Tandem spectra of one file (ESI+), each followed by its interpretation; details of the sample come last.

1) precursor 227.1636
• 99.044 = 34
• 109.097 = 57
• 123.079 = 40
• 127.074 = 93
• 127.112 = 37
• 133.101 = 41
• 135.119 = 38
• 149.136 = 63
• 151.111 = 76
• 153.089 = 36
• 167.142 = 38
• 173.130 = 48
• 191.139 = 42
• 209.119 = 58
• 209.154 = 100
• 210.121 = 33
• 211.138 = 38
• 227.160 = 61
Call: Neutral losses: C2H4O2 to 167.142. By mass alone: 127.112 C8H15O+. No formula scored well. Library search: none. tR 4.0 min.

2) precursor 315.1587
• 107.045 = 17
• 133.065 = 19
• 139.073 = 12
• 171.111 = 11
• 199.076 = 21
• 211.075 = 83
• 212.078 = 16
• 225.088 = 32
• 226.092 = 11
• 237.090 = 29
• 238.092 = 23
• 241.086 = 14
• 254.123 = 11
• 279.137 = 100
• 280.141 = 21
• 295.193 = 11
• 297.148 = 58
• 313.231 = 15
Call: Likely formula C19H22O4 ([M+H]+, ion C19H23O4+). A better scan would help confirm this. tR 3.9 min.
Peak formulas, by exact mass: m/z 133.065 C9H9O+; m/z 199.076 C13H11O2+; m/z 211.075 C14H11O2+; m/z 237.090 C16H13O2+ (C3H10O2 lost); m/z 241.086 C15H13O3+ (C4H10O lost); m/z 279.137 C19H19O2+ (2 H2O lost); m/z 297.148 C19H21O3+ (H2O lost)

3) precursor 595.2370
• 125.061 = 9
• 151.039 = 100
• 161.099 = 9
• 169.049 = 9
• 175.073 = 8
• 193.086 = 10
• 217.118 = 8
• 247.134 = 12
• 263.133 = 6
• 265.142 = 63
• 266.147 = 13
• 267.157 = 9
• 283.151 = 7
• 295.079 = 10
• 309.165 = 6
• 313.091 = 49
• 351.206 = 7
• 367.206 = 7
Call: Likely formula C29H38O13 ([M+H]+, ion C29H39O13+). tR 3.8 min.
Ranked candidates for C29H38O13 [M+H]+: COc1cc(C(=O)OCC2OC(OC3CC4(C)COC(C)(C3)C4(O)C=CC(C)=CC(=O)O)C(O)C(O)C2O)ccc1O: 32%; none of these: 68%
Peak formulas, by exact mass: m/z 125.061 C7H9O2+; m/z 151.039 C8H7O3+; m/z 169.049 C8H9O4+; m/z 193.086 C11H13O3+; m/z 247.134 C15H19O3+; m/z 265.142 C15H21O4+; m/z 295.079 C14H15O7+; m/z 309.165 C24H21+; m/z 313.091 C14H17O8+; m/z 367.206 C27H27O+

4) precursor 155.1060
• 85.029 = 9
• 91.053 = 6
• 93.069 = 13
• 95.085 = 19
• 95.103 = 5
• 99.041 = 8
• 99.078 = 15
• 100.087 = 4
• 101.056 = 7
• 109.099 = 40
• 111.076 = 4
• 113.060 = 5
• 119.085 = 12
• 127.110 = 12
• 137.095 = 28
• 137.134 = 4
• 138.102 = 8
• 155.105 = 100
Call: Ion formula C9H15O2+; adduct and structure open. A better scan would help confirm this. tR 3.9 min.

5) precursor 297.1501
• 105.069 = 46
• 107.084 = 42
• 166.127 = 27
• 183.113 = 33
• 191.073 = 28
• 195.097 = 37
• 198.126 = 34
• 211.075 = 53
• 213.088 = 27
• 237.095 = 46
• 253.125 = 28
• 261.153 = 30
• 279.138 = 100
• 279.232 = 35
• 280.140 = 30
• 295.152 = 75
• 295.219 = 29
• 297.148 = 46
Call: Ion formula probably C19H21O3+. Some main peaks are unassigned, so the spectrum may be mixed. tR 3.9 min.

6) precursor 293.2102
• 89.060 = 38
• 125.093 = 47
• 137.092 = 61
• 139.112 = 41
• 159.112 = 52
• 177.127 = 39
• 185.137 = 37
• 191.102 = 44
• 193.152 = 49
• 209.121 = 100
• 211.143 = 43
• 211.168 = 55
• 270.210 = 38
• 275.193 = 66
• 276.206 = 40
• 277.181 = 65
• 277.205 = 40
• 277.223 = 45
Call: Ion formula probably C18H29O3+. A better scan would help confirm this. Some main peaks are unassigned, so the spectrum may be mixed. tR 4.2 min.

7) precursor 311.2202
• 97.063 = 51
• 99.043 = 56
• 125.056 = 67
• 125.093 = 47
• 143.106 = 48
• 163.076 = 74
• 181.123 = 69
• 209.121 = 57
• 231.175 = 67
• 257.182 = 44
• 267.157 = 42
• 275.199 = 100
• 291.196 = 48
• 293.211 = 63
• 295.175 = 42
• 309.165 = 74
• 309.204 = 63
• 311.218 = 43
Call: Ion formula C18H31O4+; adduct and structure open. A better scan would help confirm this. tR 4.0 min.

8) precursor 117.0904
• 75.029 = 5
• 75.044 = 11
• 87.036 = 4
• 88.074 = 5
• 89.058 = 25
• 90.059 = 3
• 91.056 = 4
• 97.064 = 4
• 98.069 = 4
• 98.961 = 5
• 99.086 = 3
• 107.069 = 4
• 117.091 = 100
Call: Ion formula C6H13O2+; adduct and structure open. A better scan would help confirm this. tR 3.9 min.

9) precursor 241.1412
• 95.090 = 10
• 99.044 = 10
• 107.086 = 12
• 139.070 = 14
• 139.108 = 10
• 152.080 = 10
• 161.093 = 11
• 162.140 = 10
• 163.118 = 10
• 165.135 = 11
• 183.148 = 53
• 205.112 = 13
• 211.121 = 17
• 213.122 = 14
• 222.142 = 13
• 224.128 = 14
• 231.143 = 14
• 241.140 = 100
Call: No formula scored well. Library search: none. tR 3.8 min.

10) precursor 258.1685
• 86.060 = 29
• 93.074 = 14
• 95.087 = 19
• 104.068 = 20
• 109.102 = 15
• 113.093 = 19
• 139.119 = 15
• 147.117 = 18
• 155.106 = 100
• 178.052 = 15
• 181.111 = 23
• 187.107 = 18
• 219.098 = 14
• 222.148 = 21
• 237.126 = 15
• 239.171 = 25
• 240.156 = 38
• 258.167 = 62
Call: Neutral losses: H2O to 240.156, 2 H2O to 222.148. By mass alone: 86.060 C4H8NO+. No formula scored well. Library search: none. tR 3.9 min.

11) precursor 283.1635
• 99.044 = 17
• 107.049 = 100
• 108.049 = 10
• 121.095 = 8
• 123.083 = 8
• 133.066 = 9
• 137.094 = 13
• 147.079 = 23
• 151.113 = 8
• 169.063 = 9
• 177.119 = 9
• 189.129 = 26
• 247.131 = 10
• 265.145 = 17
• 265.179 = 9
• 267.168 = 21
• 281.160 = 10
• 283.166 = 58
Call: No formula scored well. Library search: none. tR 4.0 min.

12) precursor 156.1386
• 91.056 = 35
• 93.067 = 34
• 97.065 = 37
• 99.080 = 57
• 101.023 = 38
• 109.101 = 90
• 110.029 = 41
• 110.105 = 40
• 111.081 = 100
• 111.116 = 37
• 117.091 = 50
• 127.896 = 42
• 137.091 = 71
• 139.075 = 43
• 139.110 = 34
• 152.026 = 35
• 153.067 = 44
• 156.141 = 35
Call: Ion formula C9H18NO+; adduct and structure open. Some main peaks are unassigned, so the spectrum may be mixed. tR 3.9 min.

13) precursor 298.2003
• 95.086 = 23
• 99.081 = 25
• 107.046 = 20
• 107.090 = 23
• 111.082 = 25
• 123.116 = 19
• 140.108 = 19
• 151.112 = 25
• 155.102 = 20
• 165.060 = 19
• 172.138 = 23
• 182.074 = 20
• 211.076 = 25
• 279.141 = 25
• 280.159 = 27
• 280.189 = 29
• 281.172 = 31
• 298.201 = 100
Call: Ion formula probably C16H28NO4+. A better scan would help confirm this. Some main peaks are unassigned, so the spectrum may be mixed. tR 4.2 min.

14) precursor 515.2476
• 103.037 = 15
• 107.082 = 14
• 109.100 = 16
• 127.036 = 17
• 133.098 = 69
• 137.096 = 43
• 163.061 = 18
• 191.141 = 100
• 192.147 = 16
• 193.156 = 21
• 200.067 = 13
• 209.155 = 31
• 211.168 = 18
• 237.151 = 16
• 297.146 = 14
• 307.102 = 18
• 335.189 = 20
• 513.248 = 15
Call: Ion formula probably C25H39O11+. A better scan would help confirm this. Some main peaks are unassigned, so the spectrum may be mixed. tR 3.8 min.

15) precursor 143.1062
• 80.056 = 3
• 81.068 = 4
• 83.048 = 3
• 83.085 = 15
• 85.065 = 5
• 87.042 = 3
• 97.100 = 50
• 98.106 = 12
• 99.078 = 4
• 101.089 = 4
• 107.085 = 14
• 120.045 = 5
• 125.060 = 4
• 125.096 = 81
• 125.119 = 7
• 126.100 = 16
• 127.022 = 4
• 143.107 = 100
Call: Likely formula C8H14O2 ([M+H]+, ion C8H15O2+). A better scan would help confirm this. tR 3.8 min.
Ranked candidates for C8H14O2 [M+H]+: CCCC1CCCC(=O)O1: 26%; 4-(2-methylpropyl)oxolan-2-one, CC(C)CC1COC(=O)C1: 5%; 3-methyl-4-(2-methylpropyl)oxetan-2-one, CC(C)CC1OC(=O)C1C: 4%; gamma-Octanolactone, CCCCC1CCC(=O)O1: 3%; none of these: 62%
Peak formulas, by exact mass: m/z 83.048 C5H7O+ (C3H8O lost); m/z 83.085 C6H11+ (C2H4O2 lost); m/z 85.065 C5H9O+ (C3H6O lost); m/z 107.085 C8H11+ (2 H2O lost); m/z 125.096 C8H13O+ (H2O lost); m/z 143.107 C8H15O2+ (precursor)

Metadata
Listed for the study as a whole: Homo sapiens, environmental samples
Instrument: maXis
Preparation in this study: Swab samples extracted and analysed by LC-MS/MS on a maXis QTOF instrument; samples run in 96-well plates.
Material: house floor surface
Study: Amazon skin and environmental samples
